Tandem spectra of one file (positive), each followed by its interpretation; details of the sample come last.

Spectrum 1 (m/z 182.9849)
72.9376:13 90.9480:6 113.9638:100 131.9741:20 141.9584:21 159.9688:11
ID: Reads as inorganic or metal-containing ion. (p = 0.80). Eluted at 0.1 min.

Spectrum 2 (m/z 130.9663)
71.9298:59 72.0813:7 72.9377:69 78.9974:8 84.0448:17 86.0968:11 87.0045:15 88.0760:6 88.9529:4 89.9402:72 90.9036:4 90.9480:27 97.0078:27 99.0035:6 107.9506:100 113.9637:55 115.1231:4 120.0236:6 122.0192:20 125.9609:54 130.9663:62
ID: Likely iron adduct ion: FeC2H5NO2+. (p = 0.97). Eluted at 0.1 min.

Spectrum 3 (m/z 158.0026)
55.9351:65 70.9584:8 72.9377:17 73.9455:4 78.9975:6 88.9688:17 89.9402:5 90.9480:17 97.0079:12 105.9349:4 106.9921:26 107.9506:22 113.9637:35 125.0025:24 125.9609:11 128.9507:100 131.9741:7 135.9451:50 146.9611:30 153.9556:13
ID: Reads as inorganic or metal-containing ion. (p = 0.80). Eluted at 0.1 min.

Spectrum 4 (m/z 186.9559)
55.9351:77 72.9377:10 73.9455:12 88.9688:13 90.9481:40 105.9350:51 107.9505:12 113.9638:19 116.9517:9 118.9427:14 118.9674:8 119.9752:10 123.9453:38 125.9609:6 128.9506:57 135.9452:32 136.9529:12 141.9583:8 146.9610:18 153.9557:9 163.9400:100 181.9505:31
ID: Reads as inorganic or metal-containing ion. (p = 0.80). Eluted at 0.1 min.

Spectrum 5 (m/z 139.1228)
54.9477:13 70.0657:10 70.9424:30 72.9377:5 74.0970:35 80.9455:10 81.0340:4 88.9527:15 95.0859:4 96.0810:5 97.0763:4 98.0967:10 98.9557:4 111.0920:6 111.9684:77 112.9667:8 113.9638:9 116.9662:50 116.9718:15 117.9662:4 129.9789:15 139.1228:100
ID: Best ion formula, uncertain: C8H15N2+. This ion alone may not settle the call. Much of the strong signal is not assigned to this ion. Eluted at 0.1 min.

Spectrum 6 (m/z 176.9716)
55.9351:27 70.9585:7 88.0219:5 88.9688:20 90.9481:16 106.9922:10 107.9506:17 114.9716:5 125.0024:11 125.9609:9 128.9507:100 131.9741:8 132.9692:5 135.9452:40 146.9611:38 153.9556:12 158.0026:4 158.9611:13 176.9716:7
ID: Reads as inorganic or metal-containing ion. (p = 0.80). Eluted at 0.1 min.

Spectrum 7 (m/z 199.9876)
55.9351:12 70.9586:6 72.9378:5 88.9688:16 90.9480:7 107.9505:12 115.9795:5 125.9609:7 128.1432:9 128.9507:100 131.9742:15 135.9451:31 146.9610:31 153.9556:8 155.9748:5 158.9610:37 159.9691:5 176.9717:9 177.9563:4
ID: Reads as inorganic or metal-containing ion. (p = 0.80). Eluted at 0.1 min.

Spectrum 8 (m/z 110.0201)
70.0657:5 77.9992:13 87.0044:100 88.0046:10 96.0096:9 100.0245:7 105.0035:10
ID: Likely magnesium adduct ion: MgC2H4N3O+. (p = 0.91). Eluted at 0.1 min.

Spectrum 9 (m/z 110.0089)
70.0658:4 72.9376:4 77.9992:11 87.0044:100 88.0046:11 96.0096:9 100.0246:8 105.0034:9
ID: Likely magnesium adduct ion: MgC3H4NO2+. (p = 0.94). Eluted at 0.1 min.

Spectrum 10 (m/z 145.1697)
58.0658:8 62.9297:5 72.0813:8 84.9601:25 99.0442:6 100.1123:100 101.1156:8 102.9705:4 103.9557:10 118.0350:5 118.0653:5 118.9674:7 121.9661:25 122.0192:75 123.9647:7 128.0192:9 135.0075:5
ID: Losses from the precursor: C2H7N to 100.1123. Ion C8H21N2+, likely [M+H]+ of C8H20N2; structure open. Much of the strong signal is not assigned to this ion. Eluted at 0.1 min.

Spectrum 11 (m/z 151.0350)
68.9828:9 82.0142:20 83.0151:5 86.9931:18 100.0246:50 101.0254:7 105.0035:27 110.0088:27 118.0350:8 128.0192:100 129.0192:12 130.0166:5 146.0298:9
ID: Likely magnesium adduct ion: MgC5H7N2O2+. (p = 0.79). Eluted at 0.1 min.

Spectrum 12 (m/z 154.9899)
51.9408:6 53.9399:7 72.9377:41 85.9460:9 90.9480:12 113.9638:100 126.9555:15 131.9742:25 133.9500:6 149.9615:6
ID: Reads as inorganic or metal-containing ion. (p = 0.80). Eluted at 0.1 min.

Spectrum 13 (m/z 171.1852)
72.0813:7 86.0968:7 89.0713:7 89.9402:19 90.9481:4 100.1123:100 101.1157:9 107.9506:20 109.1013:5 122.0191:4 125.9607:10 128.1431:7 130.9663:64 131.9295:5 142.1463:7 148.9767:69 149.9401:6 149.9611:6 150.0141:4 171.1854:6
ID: The ion is C10H23N2+. This scan alone may not settle the call. Much of the strong signal is not assigned to this ion. Eluted at 0.2 min.

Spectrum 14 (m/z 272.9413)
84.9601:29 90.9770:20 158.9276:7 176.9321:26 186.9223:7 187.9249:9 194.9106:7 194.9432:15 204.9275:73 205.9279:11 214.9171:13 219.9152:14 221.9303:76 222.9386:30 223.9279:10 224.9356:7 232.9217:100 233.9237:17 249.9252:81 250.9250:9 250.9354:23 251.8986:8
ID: Reads as inorganic or metal-containing ion. (p = 0.80). Eluted at 0.2 min.

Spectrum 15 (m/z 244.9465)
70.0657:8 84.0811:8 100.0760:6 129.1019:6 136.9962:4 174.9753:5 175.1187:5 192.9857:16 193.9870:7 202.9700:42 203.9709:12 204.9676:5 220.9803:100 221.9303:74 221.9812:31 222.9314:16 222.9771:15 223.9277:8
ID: Reads as inorganic or metal-containing ion. (p = 0.80). Eluted at 0.2 min.

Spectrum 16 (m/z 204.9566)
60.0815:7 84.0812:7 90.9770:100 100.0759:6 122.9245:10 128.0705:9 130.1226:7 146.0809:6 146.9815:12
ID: Reads as inorganic or metal-containing ion. This scan alone may not settle the call. (p = 0.78). Eluted at 0.2 min.

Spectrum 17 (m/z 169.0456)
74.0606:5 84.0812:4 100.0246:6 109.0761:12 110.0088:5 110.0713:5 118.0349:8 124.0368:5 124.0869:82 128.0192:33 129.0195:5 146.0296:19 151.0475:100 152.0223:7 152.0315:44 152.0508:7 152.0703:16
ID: Likely magnesium adduct ion: MgC5H9N2O3+. This scan alone may not settle the call. (p = 0.91). Eluted at 0.2 min.

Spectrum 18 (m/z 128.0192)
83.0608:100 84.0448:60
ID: No formula scored well. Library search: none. Eluted at 0.2 min.

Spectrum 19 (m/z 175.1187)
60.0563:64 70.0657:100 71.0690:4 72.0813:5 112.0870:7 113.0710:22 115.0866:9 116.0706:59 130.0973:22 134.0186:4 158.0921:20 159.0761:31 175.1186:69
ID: Losses from the precursor: NH3 to 158.0921, CH3NO to 130.0973. Tentatively Arginine, NC(N)=NCCCC(N)C(=O)O (C6H14N4O2, [M+H]+). Class: Carboxylic acids and derivatives. (p = 0.68). Eluted at 0.2 min.
Candidates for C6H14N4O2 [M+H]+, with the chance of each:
  Arginine, NC(N)=NCCCC(N)C(=O)O: 0.68
  other: 0.32

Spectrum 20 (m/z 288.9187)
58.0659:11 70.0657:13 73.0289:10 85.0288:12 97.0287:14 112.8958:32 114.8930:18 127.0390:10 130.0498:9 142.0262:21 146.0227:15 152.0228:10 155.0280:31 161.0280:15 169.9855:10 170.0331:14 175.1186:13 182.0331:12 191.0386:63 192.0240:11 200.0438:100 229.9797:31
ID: Reads as inorganic or metal-containing ion. This scan alone may not settle the call. (p = 0.78). Eluted at 0.2 min.

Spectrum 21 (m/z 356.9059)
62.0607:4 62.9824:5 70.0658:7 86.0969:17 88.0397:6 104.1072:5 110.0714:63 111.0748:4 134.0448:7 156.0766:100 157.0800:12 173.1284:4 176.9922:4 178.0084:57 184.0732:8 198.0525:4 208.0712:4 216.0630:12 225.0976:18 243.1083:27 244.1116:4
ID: Reads as inorganic or metal-containing ion. This scan alone may not settle the call. (p = 0.78). Eluted at 0.2 min.

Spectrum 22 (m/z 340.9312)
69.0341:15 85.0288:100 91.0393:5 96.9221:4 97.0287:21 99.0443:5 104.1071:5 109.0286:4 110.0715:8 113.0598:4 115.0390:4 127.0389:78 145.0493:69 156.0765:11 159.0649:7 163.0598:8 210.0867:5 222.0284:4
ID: Low-mass fragments fit 127.0389 C6H7O3+, 110.0715 C5H8N3+, 99.0443 C5H7O2+, 97.0287 C5H5O2+, 91.0393 C3H7O3+, 85.0288 C4H5O2+. No formula scored well. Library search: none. Eluted at 0.2 min.

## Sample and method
Species: Homo sapiens
Instrument: Q Exactive
Study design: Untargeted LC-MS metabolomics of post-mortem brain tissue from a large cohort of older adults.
Material: brain tissue
Dataset: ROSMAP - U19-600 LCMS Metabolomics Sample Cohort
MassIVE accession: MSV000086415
